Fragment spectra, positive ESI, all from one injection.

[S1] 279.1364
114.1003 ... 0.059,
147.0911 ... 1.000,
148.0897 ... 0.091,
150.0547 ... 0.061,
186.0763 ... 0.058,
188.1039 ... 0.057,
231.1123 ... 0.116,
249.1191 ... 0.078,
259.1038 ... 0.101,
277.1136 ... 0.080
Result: Ion formula probably C14H19N2O4+. Estimated probability 0.60. Retention 1.2 min.
Chance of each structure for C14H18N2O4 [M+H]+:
  0.44 alpha-ribazole, Cc1cc2ncn(C3OC(CO)C(O)C3O)c2cc1C
  0.56 other
Assigned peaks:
  147.0911 C9H11N2+
  150.0547 C8H8NO2+
  186.0763 C8H12NO4+ (loss of C6H7N)
  231.1123 C13H15N2O2+ (loss of CH4O2)

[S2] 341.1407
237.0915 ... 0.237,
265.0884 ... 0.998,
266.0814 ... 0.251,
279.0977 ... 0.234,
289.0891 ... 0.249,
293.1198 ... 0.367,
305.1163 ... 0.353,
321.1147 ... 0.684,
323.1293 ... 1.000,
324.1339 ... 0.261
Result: Ion formula probably C20H21O5+. Another ion of the same compound would help confirm this. Estimated probability 0.86. Retention 2.0 min.
Assigned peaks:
  237.0915 C16H13O2+
  265.0884 C17H13O3+ (loss of C3H8O2)
  289.0891 C19H13O3+ (loss of CH8O2)
  293.1198 C19H17O3+ (loss of CH4O2)
  305.1163 C20H17O3+ (loss of 2 H2O)
  323.1293 C20H19O4+ (loss of H2O)

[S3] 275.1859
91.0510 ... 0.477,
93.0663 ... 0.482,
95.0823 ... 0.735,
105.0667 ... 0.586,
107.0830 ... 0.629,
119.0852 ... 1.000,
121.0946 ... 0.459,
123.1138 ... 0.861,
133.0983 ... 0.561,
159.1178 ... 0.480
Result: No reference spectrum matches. No confident formula. Retention 2.0 min.

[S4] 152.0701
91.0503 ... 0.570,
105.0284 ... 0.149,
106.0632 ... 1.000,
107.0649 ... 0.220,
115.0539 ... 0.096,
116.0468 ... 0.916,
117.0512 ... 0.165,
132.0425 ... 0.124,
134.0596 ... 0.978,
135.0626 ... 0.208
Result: Ion C8H10NO2+, likely [M+H]+ of C8H9NO2; structure open. Retention 2.2 min.

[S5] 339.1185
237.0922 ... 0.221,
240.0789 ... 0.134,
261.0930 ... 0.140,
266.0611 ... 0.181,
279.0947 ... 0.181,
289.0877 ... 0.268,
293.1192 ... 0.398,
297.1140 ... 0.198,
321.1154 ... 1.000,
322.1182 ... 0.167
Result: Likely metal adduct ion. Estimated probability 0.62. Retention 2.5 min.

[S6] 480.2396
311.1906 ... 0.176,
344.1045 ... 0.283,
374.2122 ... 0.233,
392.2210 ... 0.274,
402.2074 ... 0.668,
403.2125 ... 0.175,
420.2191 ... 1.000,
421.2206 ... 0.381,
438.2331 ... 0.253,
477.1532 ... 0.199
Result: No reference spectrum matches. No confident formula. Losses from the precursor: C2H4O2 to 420.2191. Retention 2.7 min.

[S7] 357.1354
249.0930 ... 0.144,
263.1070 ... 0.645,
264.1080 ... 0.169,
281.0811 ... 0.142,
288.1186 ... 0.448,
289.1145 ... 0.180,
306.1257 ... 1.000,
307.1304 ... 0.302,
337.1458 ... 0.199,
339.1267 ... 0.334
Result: Ion formula probably C20H21O6+. Retention 2.8 min.

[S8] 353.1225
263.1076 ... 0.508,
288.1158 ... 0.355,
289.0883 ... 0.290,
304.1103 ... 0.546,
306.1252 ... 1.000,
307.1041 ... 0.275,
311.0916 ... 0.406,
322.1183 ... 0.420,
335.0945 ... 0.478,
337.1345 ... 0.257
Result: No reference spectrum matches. No confident formula. Retention 2.8 min.

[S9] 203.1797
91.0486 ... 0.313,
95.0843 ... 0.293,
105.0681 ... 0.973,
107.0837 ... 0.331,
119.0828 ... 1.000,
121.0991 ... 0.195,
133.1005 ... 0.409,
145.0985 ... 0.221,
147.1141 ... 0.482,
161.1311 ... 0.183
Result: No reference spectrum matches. No confident formula. Losses from the precursor: C3H6 to 161.1311. Retention 2.9 min.

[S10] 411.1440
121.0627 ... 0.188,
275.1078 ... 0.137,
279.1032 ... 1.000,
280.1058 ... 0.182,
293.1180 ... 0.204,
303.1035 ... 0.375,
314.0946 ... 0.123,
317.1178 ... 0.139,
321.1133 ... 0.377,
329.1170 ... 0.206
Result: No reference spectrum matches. Ranked ion formulas (unconfirmed): C21H24NaO7+ (97% of fragment height). Retention 3.2 min.

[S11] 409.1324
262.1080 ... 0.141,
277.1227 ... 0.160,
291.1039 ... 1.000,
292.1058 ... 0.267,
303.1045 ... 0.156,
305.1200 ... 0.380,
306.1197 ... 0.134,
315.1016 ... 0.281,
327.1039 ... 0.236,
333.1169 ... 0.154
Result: Ion C23H21O7+, likely [M+H]+ of C23H20O7; structure open. Estimated probability 0.78. Retention 3.6 min.
Assigned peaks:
  277.1227 C19H17O2+
  291.1039 C19H15O3+
  303.1045 C20H15O3+
  305.1200 C20H17O3+
  315.1016 C21H15O3+ (loss of C2H6O4)
  327.1039 C22H15O3+ (loss of CH6O4)

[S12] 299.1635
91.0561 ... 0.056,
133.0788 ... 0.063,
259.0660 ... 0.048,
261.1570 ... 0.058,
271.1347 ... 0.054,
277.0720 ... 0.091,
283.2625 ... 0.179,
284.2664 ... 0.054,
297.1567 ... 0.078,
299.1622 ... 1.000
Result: The ion is C17H24NaO3+. Another ion of the same compound would help confirm this. Retention 4.3 min.

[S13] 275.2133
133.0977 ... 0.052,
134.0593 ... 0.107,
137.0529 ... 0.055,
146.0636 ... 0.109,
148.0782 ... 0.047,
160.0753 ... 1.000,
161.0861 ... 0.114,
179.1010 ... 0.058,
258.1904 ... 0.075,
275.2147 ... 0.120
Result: Tentatively 3-[2-(heptylamino)ethyl]-1H-indol-5-ol, CCCCCCCNCCc1c[nH]c2ccc(O)cc12 or a related isomer (C17H26N2O, [M+H]+). Class: Indoles and derivatives. Estimated probability 0.58. Retention 4.3 min.
Assigned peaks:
  134.0593 C8H8NO+
  160.0753 C10H10NO+
  275.2147 precursor

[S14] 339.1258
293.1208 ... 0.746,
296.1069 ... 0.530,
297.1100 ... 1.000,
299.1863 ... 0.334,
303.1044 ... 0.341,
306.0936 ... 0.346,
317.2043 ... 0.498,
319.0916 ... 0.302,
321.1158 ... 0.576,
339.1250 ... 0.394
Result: Ion formula probably C20H19O5+. Retention 4.9 min.

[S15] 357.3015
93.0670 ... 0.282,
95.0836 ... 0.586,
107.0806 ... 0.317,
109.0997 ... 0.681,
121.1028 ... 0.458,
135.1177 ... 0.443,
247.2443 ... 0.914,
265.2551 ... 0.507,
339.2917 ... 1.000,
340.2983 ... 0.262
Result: Ion C21H41O4+, likely [M+H]+ of C21H40O4; structure open. Class: Glycerolipids. Estimated probability 0.92. Retention 5.4 min.
Assigned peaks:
  109.0997 C8H13+
  121.1028 C9H13+
  135.1177 C10H15+
  247.2443 C18H31+
  265.2551 C18H33O+ (loss of C3H8O3)
  339.2917 C21H39O3+ (loss of H2O)

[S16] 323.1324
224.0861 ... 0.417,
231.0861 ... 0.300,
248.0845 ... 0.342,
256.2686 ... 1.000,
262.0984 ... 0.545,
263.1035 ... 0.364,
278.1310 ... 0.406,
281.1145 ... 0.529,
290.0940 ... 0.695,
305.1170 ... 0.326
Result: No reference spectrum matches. No confident formula. Retention 6.0 min.

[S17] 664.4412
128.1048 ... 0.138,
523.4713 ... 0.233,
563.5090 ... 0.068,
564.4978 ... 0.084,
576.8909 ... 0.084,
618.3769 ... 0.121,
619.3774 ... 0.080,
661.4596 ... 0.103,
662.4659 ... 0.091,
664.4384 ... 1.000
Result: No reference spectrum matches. No confident formula. Losses from the precursor: C2H7N to 619.3774. Retention 6.2 min.

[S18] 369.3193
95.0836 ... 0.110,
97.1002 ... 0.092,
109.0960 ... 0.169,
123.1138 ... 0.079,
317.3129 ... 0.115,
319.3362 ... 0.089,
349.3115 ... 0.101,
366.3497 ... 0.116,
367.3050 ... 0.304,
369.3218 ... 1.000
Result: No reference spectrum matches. No confident formula. Losses from the precursor: HF to 349.3115. Fragments with one fitting formula: 97.1002 C7H13+. Retention 6.3 min.

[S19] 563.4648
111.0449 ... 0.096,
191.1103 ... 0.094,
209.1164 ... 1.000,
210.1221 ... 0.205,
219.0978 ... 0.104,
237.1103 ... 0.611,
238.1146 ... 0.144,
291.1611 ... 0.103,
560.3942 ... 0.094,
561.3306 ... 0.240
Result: Ion C35H63O5+, likely [M+H]+ of C35H62O5; structure open. This scan alone may not settle the call. Estimated probability 0.87. Retention 7.1 min.
Assigned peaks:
  111.0449 C6H7O2+
  209.1164 C12H17O3+
  237.1103 C13H17O4+
  291.1611 C17H23O4+

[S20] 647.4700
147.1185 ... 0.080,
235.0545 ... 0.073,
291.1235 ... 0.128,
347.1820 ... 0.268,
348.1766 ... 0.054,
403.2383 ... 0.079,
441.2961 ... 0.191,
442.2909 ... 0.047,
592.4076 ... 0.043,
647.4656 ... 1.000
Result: Tentatively Irgafos 168, CC(C)(C)c1ccc(OP(Oc2ccc(C(C)(C)C)cc2C(C)(C)C)Oc2ccc(C(C)(C)C)cc2C(C)(C)C)c(C(C)(C)C)c1 (C42H63O3P, [M+H]+). This scan alone may not settle the call. Estimated probability 0.53. Retention 8.1 min.
Chance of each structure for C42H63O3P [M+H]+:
  0.53 Irgafos 168, CC(C)(C)c1ccc(OP(Oc2ccc(C(C)(C)C)cc2C(C)(C)C)Oc2ccc(C(C)(C)C)cc2C(C)(C)C)c(C(C)(C)C)c1
  0.47 other
Assigned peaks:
  147.1185 C11H15+
  347.1820 C27H23+
  403.2383 C24H36O3P+
  647.4656 precursor

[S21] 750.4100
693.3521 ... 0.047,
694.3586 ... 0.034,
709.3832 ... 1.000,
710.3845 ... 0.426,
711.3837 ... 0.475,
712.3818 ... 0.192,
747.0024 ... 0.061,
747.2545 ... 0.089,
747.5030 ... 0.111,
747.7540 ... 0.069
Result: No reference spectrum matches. Ranked ion formulas (unconfirmed): C39H60NO13+ (63% of fragment height). Retention 8.1 min.

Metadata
Organism: Streptomyces sp. QL37
Mass spectrometer: microTOF LC
Preparation in this study: Culture extracts diluted 1:10 and analysed by microTOF LC-MS; media controls diluted 1:10 or 1:100.
Study design: Extracts of Streptomyces sp. QL37 wild type, lug gene mutants and strains with lug genes expressed from an ermE promoter were grown on MM and R5 media and analysed alongside media controls and a lugdunomycin standard. The design tests the role of lug genes in lugdunomycin production.
This injection: genotype: overexpression of lugOII under ermE promoter; medium: minimal medium (MM)
Study: Streptomyces species QL37 standards
